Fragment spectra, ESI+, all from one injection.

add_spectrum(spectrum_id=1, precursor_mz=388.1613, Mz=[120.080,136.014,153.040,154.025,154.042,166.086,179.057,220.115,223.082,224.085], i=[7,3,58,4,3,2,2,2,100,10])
By mass alone: 120.080 C8H10N+. No confident formula. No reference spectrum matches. RT 0.5 min.

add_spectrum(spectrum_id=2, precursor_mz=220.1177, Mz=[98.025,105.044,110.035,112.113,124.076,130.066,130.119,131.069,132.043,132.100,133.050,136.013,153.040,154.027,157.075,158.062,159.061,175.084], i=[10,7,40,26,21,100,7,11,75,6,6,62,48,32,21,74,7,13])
Tentative composition C9H18NO5+. RT 0.5 min.

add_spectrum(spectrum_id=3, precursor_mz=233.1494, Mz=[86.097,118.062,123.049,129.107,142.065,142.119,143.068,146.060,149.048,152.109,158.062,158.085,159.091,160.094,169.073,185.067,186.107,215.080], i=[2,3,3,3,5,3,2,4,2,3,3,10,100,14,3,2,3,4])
Tentative composition C10H21N2O4+. RT 0.6 min.

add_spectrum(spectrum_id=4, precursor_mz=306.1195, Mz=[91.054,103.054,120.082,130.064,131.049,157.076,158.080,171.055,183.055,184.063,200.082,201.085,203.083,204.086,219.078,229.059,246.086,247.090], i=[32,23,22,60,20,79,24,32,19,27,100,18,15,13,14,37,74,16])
By mass alone: 103.054 C8H7+, 91.054 C7H7+. Often a marker: 91.054 (benzyl or tropylium); isomers are possible. No confident formula. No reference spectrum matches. RT 0.6 min.

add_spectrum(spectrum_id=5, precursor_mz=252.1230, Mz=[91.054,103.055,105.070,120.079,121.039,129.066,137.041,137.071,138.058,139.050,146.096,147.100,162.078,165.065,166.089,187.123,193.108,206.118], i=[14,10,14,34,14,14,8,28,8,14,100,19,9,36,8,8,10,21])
Ion C13H18NO4+, likely [M+H]+ of C13H17NO4; structure open. RT 0.8 min.

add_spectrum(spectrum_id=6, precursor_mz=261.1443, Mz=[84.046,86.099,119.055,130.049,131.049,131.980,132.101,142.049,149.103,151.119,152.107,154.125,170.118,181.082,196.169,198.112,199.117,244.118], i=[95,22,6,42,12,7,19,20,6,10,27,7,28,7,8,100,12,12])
Likely gamma-Glutamylleucine, CC(C)CC(NC(=O)CCC(N)C(=O)O)C(=O)O or a close isomer (C11H20N2O5, [M+H]+). Likely class: Carboxylic acids and derivatives. Confidence 0.86. RT 0.8 min.
Peak formulas, by exact mass: 130.049: C5H8NO3+; 131.049: C9H7O+; 132.101: C6H14NO2+; 142.049: C6H8NO3+; 152.107: C9H14NO+; 170.118: C9H16NO2+ (C2H5NO3 lost); 181.082: C5H13N2O5+ (C6H8 lost); 198.112: C10H16NO3+ (CH5NO2 lost); 244.118: C11H18NO5+ (NH3 lost)
Ranked candidates for C11H20N2O5 [M+H]+: gamma-Glutamylleucine, CC(C)CC(NC(=O)CCC(N)C(=O)O)C(=O)O, p=0.45; gamma-Glu-Ile, CCC(C)C(NC(=O)CCC(N)C(=O)O)C(=O)O, p=0.05; CC(C)CC(NC(CCC(N)=O)C(=O)O)C(=O)O, p=0.04; Glu-Leu, CC(C)CC(NC(=O)C(N)CCC(=O)O)C(=O)O, p=0.03; something else, p=0.43

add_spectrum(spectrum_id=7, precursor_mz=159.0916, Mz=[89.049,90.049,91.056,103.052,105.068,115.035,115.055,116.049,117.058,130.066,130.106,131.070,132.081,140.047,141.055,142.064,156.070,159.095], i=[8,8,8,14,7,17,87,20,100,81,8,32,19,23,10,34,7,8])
Ion C10H11N2+, likely [M+H]+ of C10H10N2; structure open. Likely class: Indoles and derivatives. This scan alone may not settle the call. Confidence 0.88. RT 0.8 min.
Peak formulas, by exact mass: 115.055: C9H7+ (CH4N2 lost); 116.049: C8H6N+ (C2H5N lost); 130.066: C9H8N+ (CH3N lost); 132.081: C9H10N+ (HCN lost); 142.064: C10H8N+ (NH3 lost)
Ranked candidates for C10H10N2 [M+H]+: 1,2,3,4-tetrahydropyrrolo[2,3-b]indole, c1ccc2c3c([nH]c2c1)NCC3, p=0.35; 3-(aziridin-2-yl)-1H-indole, c1ccc2c(C3CN3)c[nH]c2c1, p=0.13; 2-(1H-indol-3-yl)ethanimine, N=CCc1c[nH]c2ccccc12, p=0.07; something else, p=0.45

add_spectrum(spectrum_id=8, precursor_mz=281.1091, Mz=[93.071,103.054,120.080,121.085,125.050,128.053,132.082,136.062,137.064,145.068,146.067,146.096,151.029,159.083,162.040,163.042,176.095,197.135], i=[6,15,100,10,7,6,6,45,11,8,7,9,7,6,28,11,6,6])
By mass alone: 136.062 C5H6N5+, 103.054 C8H7+. Often a marker: 136.062 (protonated adenine); isomers are possible. No confident formula. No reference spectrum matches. RT 0.9 min.

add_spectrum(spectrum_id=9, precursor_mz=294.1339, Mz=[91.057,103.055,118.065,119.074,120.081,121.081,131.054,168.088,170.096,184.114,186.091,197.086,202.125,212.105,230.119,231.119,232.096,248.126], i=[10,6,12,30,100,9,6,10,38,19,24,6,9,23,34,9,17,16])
Tentative composition C15H20NO5+. This scan alone may not settle the call. Confidence 0.86. RT 1.2 min.
Peak formulas, by exact mass: 103.055: C8H7+; 118.065: C8H8N+; 120.081: C8H10N+; 170.096: C12H12N+; 186.091: C12H12NO+; 212.105: C11H16O4+•; 232.096: C13H14NO3+ (C2H6O2 lost)

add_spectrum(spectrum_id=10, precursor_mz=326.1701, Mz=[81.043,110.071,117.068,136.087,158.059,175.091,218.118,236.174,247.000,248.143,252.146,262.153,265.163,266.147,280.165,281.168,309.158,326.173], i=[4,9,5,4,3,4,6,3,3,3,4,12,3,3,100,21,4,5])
Ion C15H24N3O5+, likely [M+H]+ of C15H23N3O5; structure open. Likely class: Carboxylic acids and derivatives. Confidence 0.77. RT 1.6 min.
Peak formulas, by exact mass: 110.071: C5H8N3+; 218.118: C13H16NO2+; 280.165: C14H22N3O3+ (CH2O2 lost); 326.173: precursor
Ranked candidates for C15H23N3O5 [M+H]+: O=C(O)CCCCCCCC(=O)NC(Cc1cnc[nH]1)C(=O)O (in silico), p=0.20; something else, p=0.80

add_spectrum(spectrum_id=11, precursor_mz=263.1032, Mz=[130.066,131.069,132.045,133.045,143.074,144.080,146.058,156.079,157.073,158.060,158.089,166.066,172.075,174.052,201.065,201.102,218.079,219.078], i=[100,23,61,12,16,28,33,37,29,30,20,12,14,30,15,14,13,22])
By mass alone: 144.080 C10H10N+. No confident formula. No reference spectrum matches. RT 1.7 min.

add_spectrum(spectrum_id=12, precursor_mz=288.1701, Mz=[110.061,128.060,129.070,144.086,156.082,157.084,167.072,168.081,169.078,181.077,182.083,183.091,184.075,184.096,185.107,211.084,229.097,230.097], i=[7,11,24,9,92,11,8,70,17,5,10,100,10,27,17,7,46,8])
Ion C16H22N3O2+, likely [M+H]+ of C16H21N3O2; structure open. This scan alone may not settle the call. Confidence 0.81. RT 2.0 min.
Peak formulas, by exact mass: 129.070: C10H9+; 168.081: C12H10N+; 183.091: C12H11N2+; 184.075: C12H10NO+; 185.107: C12H13N2+; 229.097: C13H13N2O2+ (C3H9N lost)

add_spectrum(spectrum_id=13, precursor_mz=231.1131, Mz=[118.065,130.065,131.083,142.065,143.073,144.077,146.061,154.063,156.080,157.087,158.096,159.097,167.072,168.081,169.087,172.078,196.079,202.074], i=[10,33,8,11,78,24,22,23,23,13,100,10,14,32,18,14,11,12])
Likely Tetrahydroharman-3-carboxylic acid, CC1NC(C(=O)O)Cc2c1[nH]c1ccccc21 or a close isomer (C13H14N2O2, [M+H]+). Likely class: Harmala alkaloids. Confidence 0.84. RT 2.2 min.
Peak formulas, by exact mass: 118.065: C8H8N+; 130.065: C9H8N+; 142.065: C10H8N+ (C3H7NO2 lost); 143.073: C10H9N+•; 156.080: C11H10N+ (C2H5NO2 lost); 158.096: C11H12N+ (C2H3NO2 lost); 167.072: C12H9N+•; 168.081: C12H10N+ (CH5NO2 lost); 202.074: C11H10N2O2+•
Ranked candidates for C13H14N2O2 [M+H]+: Tetrahydroharman-3-carboxylic acid, CC1NC(C(=O)O)Cc2c1[nH]c1ccccc21, p=0.42; something else, p=0.58

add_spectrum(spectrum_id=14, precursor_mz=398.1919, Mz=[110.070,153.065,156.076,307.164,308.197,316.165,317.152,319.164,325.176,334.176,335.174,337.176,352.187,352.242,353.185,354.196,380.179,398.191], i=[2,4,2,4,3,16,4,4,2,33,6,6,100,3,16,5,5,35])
Tentative composition C18H28N3O7+. Confidence 0.64. RT 2.4 min.
Peak formulas, by exact mass: 307.164: C16H23N2O4+ (C2H5NO3 lost); 316.165: C17H22N3O3+ (CH6O4 lost); 334.176: C17H24N3O4+ (CH2O2 + H2O lost); 337.176: C17H25N2O5+ (CH3NO2 lost); 352.187: C17H26N3O5+ (CH2O2 lost); 398.191: precursor

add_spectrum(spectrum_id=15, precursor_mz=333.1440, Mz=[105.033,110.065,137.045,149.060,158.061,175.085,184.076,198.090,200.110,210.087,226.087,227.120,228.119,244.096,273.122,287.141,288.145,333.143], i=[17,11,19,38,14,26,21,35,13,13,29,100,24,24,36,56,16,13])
By mass alone: 137.045 C5H5N4O+. No confident formula. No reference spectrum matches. RT 2.5 min.

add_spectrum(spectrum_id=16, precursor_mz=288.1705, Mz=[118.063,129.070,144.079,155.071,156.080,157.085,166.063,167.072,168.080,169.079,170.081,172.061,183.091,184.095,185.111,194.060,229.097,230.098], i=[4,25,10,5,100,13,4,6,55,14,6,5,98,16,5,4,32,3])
Tentative composition C16H22N3O2+. Confidence 0.62. RT 2.6 min.
Peak formulas, by exact mass: 129.070: C10H9+; 156.080: C11H10N+; 168.080: C12H10N+; 183.091: C12H11N2+; 229.097: C13H13N2O2+ (C3H9N lost)

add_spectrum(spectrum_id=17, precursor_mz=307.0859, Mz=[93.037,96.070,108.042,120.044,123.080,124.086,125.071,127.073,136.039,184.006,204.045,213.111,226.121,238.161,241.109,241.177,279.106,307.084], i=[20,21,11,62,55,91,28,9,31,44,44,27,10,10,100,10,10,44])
The ion is C13H15N4O3S+. Likely class: Benzene and substituted derivatives. Confidence 0.96. RT 2.6 min.
Peak formulas, by exact mass: 93.037: C3H9OS+; 120.044: C7H6NO+; 123.080: C8H11O+; 124.086: C6H10N3+; 125.071: C6H9N2O+; 136.039: C7H6NO2+; 184.006: C7H6NO3S+; 226.121: C13H14N4+•; 307.084: precursor

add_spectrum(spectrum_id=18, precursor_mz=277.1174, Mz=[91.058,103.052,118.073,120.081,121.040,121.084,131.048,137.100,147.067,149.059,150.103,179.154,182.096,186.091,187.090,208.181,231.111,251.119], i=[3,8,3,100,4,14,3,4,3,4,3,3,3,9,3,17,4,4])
Ion C14H17N2O4+, likely [M+H]+ of C14H16N2O4; structure open. Likely class: Carboxylic acids and derivatives. Confidence 0.84. RT 2.8 min.
Peak formulas, by exact mass: 120.081: C8H10N+; 121.040: C6H5N2O+; 149.059: C9H9O2+; 186.091: C12H12NO+ (C2H5NO3 lost)
Ranked candidates for C14H18N2O5 [M+H-H2O]+: Glutamylphenylalanine, NC(CCC(=O)NC(Cc1ccccc1)C(=O)O)C(=O)O, p=0.11; something else, p=0.89

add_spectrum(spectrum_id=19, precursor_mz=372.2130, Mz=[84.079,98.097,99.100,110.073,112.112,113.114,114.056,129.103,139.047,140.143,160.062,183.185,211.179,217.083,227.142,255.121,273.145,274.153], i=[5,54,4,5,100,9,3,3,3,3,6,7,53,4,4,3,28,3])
By mass alone: 112.112 C7H14N+, 98.097 C6H12N+. No confident formula. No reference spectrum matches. RT 2.8 min.

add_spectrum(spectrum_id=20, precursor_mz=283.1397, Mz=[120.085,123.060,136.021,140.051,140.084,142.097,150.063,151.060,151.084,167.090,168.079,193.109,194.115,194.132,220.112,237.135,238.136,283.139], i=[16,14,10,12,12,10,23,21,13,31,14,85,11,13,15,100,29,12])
Neutral losses: CH2O2 to 237.135. By mass alone: 151.060 C5H11O5+, 142.097 C6H12N3O+. Ranked ion formulas (unconfirmed): C12H19N4O4+ (41% of fragment height). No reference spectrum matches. RT 2.9 min.

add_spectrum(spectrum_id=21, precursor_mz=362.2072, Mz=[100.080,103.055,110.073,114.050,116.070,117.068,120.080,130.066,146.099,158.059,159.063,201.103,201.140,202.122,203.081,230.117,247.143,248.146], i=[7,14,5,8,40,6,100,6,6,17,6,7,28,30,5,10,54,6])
[M+H]+ of C19H27N3O4; a weak lead is Val-Phe-Pro, CC(C)C(N)C(=O)NC(Cc1ccccc1)C(=O)N1CCCC1C(=O)O or something close to it. Confidence 0.52. RT 2.9 min.
Peak formulas, by exact mass: 103.055: C8H7+; 116.070: C5H10NO2+; 120.080: C8H10N+; 158.059: C10H8NO+; 201.103: C12H13N2O+; 202.122: C13H16NO+; 203.081: C11H11N2O2+; 230.117: C14H16NO2+; 247.143: C14H19N2O2+
Ranked candidates for C19H27N3O4 [M+H]+: Val-Phe-Pro, CC(C)C(N)C(=O)NC(Cc1ccccc1)C(=O)N1CCCC1C(=O)O, p=0.07; Phe-Val-Pro, CC(C)C(NC(=O)C(N)Cc1ccccc1)C(=O)N1CCCC1C(=O)O, p=0.05; something else, p=0.88

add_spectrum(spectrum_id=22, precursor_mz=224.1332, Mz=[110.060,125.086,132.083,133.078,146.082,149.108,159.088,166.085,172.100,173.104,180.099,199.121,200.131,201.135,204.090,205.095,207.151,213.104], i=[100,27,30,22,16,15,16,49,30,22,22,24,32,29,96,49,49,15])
By mass alone: 149.108 C9H13N2+. No confident formula. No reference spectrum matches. RT 3.0 min.

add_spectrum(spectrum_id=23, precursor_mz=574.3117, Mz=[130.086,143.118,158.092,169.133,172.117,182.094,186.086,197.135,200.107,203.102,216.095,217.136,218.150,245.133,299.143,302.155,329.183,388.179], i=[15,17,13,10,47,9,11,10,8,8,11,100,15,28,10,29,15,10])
By mass alone: 158.092 C6H12N3O2+, 143.118 C7H15N2O+, 130.086 C6H12NO2+. No confident formula. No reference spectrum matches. RT 3.0 min.

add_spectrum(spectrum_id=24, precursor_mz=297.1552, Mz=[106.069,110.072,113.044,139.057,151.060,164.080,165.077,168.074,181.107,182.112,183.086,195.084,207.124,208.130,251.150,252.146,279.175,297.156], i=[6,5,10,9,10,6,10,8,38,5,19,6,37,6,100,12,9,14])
Tentative composition C13H21N4O4+. Confidence 0.53. RT 3.0 min.
Peak formulas, by exact mass: 110.072: C5H8N3+; 165.077: C7H9N4O+; 181.107: C8H13N4O+; 207.124: C10H15N4O+ (C3H6O3 lost); 251.150: C12H19N4O2+ (CH2O2 lost); 297.156: precursor

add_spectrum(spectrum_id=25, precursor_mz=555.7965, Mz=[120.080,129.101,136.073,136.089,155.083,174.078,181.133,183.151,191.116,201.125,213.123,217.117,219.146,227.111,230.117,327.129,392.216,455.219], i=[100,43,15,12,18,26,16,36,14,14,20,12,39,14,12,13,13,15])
By mass alone: 120.080 C8H10N+. Often a marker: 120.080 (phenylalanine immonium); isomers are possible. No confident formula. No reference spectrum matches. RT 3.1 min.

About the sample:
Organism or sample type: Mus musculus
MS platform: impact
Method: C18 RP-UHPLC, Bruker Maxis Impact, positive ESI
Health: healthy
Material: caecum tissue
Extract: methanol-water (1:1)
Project: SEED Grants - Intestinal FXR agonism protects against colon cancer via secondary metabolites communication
Keywords: SEED Grants, Mouse, GNPS, Metabolomics
Accession: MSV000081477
